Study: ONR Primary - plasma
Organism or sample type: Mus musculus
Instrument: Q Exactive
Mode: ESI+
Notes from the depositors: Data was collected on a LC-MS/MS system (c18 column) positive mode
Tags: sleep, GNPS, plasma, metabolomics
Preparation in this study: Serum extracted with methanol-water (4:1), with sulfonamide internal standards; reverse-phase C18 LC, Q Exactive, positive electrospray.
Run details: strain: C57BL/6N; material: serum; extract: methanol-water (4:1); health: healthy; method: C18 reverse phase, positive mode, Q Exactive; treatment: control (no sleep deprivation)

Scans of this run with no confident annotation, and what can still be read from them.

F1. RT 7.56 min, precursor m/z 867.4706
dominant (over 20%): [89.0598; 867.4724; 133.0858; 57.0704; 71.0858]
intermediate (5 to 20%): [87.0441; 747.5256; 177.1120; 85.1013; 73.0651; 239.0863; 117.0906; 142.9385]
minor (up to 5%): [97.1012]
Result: By mass alone: 89.0598 C4H9O2+, 87.0441 C4H7O2+, 85.1013 C6H13+, 73.0651 C4H9O+, 71.0858 C5H11+, 57.0704 C4H9+. Possible markers: 89.0598 (polyethylene glycol unit).

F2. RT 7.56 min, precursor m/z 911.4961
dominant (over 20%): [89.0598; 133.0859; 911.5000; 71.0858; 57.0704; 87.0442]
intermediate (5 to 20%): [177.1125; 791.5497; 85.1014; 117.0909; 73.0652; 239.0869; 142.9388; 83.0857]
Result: By mass alone: 117.0909 C6H13O2+, 89.0598 C4H9O2+, 87.0442 C4H7O2+, 85.1014 C6H13+, 83.0857 C6H11+, 73.0652 C4H9O+, 71.0858 C5H11+, 57.0704 C4H9+. Possible markers: 89.0598 (polyethylene glycol unit).

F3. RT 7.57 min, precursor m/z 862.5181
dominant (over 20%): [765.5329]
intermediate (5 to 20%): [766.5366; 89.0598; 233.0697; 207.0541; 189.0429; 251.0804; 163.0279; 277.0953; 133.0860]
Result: By mass alone: 89.0598 C4H9O2+. Possible markers: 89.0598 (polyethylene glycol unit).

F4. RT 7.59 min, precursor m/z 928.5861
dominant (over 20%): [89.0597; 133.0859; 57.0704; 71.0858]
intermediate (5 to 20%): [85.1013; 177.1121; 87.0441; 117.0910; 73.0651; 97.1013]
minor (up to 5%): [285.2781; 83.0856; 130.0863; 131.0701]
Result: By mass alone: 117.0910 C6H13O2+, 97.1013 C7H13+, 89.0597 C4H9O2+, 87.0441 C4H7O2+, 85.1013 C6H13+, 73.0651 C4H9O+, 71.0858 C5H11+, 57.0704 C4H9+. Possible markers: 89.0597 (polyethylene glycol unit).

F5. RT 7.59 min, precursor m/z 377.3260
dominant (over 20%): [89.0598; 133.0859; 57.0704 [C4H9+]; 71.0858 [C5H11+]]
intermediate (5 to 20%): [85.1013 [C6H13+]; 195.1227 [C8H19O5+ loss of C13H26]]
minor (up to 5%): [107.0704 [C4H11O3+]; 177.1121; 151.0966 [C6H15O4+]; 73.0651; 130.0862; 69.0702; 377.3249 [C21H45O5+ precursor]; 97.1012]
Result: [M+H]+ of C21H44O5; a weak lead is 2-[2-[2-(2-tridecoxyethoxy)ethoxy]ethoxy]ethanol, CCCCCCCCCCCCCOCCOCCOCCOCCO or something close to it. Estimated probability 0.52.
Structure candidates for C21H44O5 [M+H]+, most likely first: 2-[2-[2-(2-tridecoxyethoxy)ethoxy]ethoxy]ethanol, CCCCCCCCCCCCCOCCOCCOCCOCCO (35%); other (65%)

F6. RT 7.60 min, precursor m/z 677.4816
dominant (over 20%): [677.4808 [C34H70NaO11+ precursor]]
intermediate (5 to 20%): [89.0598 [C4H9O2+]; 133.0858]
minor (up to 5%): [87.0442 [C4H7O2+]; 177.1123 [C8H17O4+]; 71.0858 [C5H11+]; 144.0767; 59.0496 [C3H7O+]; 85.1012 [C6H13+]; 57.0703 [C4H9+]; 210.1158; 166.0902; 73.0650 [C4H9O+]; 121.0647 [C8H9O+]]
Result: C34H70NaO11+; most likely C34H70O11 as [M+Na]+. No structure assigned. This ion alone may not settle the call. Estimated probability 0.79.

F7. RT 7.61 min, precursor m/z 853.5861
dominant (over 20%): [853.5858 [C42H86NaO15+ precursor]; 89.0598 [C4H9O2+]; 133.0860; 87.0442 [C4H7O2+]; 57.0704 [C4H9+]]
intermediate (5 to 20%): [71.0858 [C5H11+]; 85.1013 [C6H13+]; 177.1115 [C8H17O4+]; 121.0644 [C8H9O+]; 803.7632]
minor (up to 5%): [844.9107; 391.9382; 130.0860; 245.7620]
Result: C42H86NaO15+; most likely C42H86O15 as [M+Na]+. No structure assigned. Likely class: Organooxygen compounds. This ion alone may not settle the call. Estimated probability 0.89.

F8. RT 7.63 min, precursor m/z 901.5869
dominant (over 20%): [89.0597 [C4H9O2+]; 133.0858; 71.0859 [C5H11+]]
intermediate (5 to 20%): [177.1118 [C8H17O4+]; 57.0703 [C4H9+]; 87.0442 [C4H7O2+]; 73.0651 [C4H9O+]; 85.1012 [C6H13+]; 117.0909 [C6H13O2+]]
minor (up to 5%): [97.1013; 221.1371; 73.0288; 590.0847; 285.2788]
Result: Tentative composition C40H89N2O17S+. This ion alone may not settle the call. Estimated probability 0.83.
